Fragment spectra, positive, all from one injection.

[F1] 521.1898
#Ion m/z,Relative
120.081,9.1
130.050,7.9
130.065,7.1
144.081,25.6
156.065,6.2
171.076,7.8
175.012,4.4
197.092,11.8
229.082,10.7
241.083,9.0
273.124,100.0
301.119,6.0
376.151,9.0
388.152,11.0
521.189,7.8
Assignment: Low-mass fragments fit 171.076 C7H11N2O3+, 156.065 C7H10NO3+, 144.081 C10H10N+, 130.065 C9H8N+, 130.050 C5H8NO3+, 120.081 C8H10N+. Candidate ion formulas, none certain: C26H30N2NaO8+, score 0.46. Retention 161 s.

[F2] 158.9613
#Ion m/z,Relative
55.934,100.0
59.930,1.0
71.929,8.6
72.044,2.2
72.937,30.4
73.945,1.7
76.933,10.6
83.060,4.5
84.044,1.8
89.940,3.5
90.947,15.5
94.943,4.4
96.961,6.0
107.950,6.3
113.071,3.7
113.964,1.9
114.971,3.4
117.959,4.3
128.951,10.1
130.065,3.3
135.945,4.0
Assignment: Reads as inorganic or metal-containing ion. Confidence 0.80. Retention 163 s.

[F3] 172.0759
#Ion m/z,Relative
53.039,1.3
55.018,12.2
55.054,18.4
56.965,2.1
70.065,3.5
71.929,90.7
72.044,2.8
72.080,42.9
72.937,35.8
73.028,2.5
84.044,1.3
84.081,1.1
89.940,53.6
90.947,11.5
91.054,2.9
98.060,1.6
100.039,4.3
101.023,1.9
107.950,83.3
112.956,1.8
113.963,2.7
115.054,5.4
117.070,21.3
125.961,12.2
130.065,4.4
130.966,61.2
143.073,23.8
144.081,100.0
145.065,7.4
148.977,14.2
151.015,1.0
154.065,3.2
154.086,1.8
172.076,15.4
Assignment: The ion is C11H10NO+. A better scan would help confirm this. Much of the strong signal is not assigned to this ion. Retention 165 s.

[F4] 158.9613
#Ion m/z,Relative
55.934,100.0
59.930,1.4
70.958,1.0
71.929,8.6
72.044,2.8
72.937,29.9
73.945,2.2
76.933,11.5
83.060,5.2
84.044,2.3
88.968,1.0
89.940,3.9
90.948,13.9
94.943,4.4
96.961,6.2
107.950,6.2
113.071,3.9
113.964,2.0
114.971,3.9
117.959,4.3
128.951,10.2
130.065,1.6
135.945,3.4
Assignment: Reads as inorganic or metal-containing ion. Confidence 0.80. Retention 171 s.

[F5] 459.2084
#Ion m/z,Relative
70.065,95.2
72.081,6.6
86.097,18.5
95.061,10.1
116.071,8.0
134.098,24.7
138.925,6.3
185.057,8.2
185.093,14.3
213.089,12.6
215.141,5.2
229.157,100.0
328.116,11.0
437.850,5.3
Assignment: C19H31N4O9+; most likely C19H30N4O9 as [M+H]+. No structure assigned. A better scan would help confirm this. Confidence 0.92. Retention 172 s.
Fragment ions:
229.157 C14H19N3+•
213.089 C12H11N3O+•
116.071 C5H10NO2+
95.061 C5H7N2+
86.097 C5H12N+
72.081 C4H10N+
70.065 C4H8N+

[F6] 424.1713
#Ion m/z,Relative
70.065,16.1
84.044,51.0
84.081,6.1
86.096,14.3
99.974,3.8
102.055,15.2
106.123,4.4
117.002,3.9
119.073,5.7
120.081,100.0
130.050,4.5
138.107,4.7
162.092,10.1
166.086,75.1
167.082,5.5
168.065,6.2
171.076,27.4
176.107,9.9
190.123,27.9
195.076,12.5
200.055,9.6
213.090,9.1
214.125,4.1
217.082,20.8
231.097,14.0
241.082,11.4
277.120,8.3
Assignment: [M+H]+ of C19H25N3O8; a weak lead is Glu-Glu-Phe, NC(CCC(=O)O)C(=O)NC(CCC(=O)O)C(=O)NC(Cc1ccccc1)C(=O)O or something close to it. Likely class: Polypeptides. Confidence 0.64. Retention 172 s.
Fragment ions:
241.082 C10H13N2O5+
231.097 C9H15N2O5+
217.082 C8H13N2O5+
200.055 C8H10NO5+
195.076 C9H11N2O3+
190.123 C12H16NO+
176.107 C11H14NO+
171.076 C7H11N2O3+
168.065 C8H10NO3+
167.082 C8H11N2O2+
166.086 C9H12NO2+
162.092 C10H12NO+
130.050 C5H8NO3+
120.081 C8H10N+
102.055 C4H8NO2+
86.096 C5H12N+
84.081 C5H10N+
84.044 C4H6NO+
70.065 C4H8N+
Ranked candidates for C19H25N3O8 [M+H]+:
Glu-Glu-Phe, NC(CCC(=O)O)C(=O)NC(CCC(=O)O)C(=O)NC(Cc1ccccc1)C(=O)O, p=0.64
other, p=0.36

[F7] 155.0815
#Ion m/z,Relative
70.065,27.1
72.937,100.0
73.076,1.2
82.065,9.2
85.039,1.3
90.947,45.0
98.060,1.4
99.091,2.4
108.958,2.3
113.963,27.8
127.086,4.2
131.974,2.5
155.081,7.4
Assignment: Best ion formula, uncertain: C7H11N2O2+. Much of the strong signal is not assigned to this ion. Retention 176 s.

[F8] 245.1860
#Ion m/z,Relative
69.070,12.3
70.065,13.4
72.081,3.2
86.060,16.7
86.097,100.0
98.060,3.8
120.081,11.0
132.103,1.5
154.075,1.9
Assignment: [M+H]+ of C12H24N2O3; a weak lead is Leucylleucine, CC(C)CC(N)C(=O)NC(CC(C)C)C(=O)O or something close to it. Likely class: Carboxylic acids and derivatives. Confidence 0.70. Retention 177 s.
Fragment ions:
120.081 C8H10N+
86.097 C5H12N+
86.060 C4H8NO+
70.065 C4H8N+
69.070 C5H9+
Ranked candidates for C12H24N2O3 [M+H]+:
Leucylleucine, CC(C)CC(N)C(=O)NC(CC(C)C)C(=O)O, p=0.10
Isoleucylisoleucine, CCC(C)C(N)C(=O)NC(C(=O)O)C(C)CC, p=0.05
H-Leu-Ile-OH, CCC(C)C(NC(=O)C(N)CC(C)C)C(=O)O, p=0.04
other, p=0.81

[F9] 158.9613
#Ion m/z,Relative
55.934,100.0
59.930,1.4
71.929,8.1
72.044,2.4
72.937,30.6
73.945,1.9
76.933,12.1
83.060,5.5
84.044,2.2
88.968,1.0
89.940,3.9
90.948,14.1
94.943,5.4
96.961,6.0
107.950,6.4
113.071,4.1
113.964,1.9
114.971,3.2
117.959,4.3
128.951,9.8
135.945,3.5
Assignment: Reads as inorganic or metal-containing ion. Confidence 0.80. Retention 177 s.

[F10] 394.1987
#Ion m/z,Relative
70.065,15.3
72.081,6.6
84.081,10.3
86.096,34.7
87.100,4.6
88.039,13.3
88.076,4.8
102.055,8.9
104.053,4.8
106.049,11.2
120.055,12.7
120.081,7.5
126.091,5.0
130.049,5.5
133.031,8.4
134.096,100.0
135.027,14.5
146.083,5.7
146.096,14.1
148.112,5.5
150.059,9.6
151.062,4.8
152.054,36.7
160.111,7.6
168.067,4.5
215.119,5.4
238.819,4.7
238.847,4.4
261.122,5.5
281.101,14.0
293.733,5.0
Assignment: Low-mass fragments fit 148.112 C10H14N+, 146.096 C10H12N+, 134.096 C9H12N+, 130.049 C5H8NO3+, 120.081 C8H10N+, 120.055 C6H6N3+, 102.055 C4H8NO2+, 88.039 C3H6NO2+, 86.096 C5H12N+, 84.081 C5H10N+, 72.081 C4H10N+, 70.065 C4H8N+. Retention 177 s.

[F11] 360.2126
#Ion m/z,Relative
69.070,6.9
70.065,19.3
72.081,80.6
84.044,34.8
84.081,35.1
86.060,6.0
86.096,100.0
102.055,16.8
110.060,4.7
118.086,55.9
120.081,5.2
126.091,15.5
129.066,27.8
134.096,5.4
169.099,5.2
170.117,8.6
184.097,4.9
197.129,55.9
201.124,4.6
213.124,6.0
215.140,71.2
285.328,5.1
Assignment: C16H30N3O6+; most likely C16H29N3O6 as [M+H]+. No structure assigned. Likely class: Carboxylic acids and derivatives. A better scan would help confirm this. Confidence 0.88. Retention 178 s.
Fragment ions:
215.140 C10H19N2O3+
197.129 C10H17N2O2+
184.097 C9H14NO3+
170.117 C9H16NO2+
134.096 C9H12N+
129.066 C5H9N2O2+
126.091 C7H12NO+
120.081 C8H10N+
118.086 C5H12NO2+
110.060 C6H8NO+
102.055 C4H8NO2+
86.096 C5H12N+
86.060 C4H8NO+
84.081 C5H10N+
84.044 C4H6NO+
72.081 C4H10N+
70.065 C4H8N+
69.070 C5H9+

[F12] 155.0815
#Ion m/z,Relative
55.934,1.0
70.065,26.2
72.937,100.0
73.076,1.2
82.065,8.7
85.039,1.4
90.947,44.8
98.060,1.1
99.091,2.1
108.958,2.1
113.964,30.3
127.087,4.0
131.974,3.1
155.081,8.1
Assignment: Best ion formula, uncertain: C7H11N2O2+. Much of the strong signal is not assigned to this ion. Retention 183 s.

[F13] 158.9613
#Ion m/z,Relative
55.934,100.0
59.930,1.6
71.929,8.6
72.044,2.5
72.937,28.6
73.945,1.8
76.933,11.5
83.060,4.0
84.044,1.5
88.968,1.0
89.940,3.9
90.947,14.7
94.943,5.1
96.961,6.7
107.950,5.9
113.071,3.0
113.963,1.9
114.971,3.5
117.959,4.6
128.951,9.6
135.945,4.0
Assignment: Reads as inorganic or metal-containing ion. Confidence 0.80. Retention 185 s.

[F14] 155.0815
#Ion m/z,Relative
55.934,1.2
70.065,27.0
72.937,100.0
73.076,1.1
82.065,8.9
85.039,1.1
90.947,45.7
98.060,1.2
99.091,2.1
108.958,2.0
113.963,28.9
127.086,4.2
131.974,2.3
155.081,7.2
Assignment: Best ion formula, uncertain: C7H11N2O2+. Much of the strong signal is not assigned to this ion. Retention 187 s.

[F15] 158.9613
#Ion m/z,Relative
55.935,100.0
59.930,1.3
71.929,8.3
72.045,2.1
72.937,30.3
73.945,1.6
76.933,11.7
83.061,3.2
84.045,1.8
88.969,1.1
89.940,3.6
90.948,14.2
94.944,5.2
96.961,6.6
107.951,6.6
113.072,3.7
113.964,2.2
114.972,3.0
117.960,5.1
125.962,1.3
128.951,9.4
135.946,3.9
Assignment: Reads as inorganic or metal-containing ion. Confidence 0.80. Retention 189 s.

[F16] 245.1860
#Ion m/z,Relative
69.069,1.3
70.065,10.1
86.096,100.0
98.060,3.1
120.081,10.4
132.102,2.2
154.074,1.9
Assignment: [M+H]+ of C12H24N2O3; a weak lead is H-Leu-Ile-OH, CCC(C)C(NC(=O)C(N)CC(C)C)C(=O)O or something close to it. Likely class: Carboxylic acids and derivatives. Confidence 0.57. Retention 189 s.
Fragment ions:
120.081 C8H10N+
86.096 C5H12N+
70.065 C4H8N+

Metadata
Organism or sample type: Amycolatopsis japonicum
Mass spectrometer: Orbitrap ID-X
Preparation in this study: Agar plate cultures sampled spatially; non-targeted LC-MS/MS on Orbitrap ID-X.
Setting: agar plate
Title: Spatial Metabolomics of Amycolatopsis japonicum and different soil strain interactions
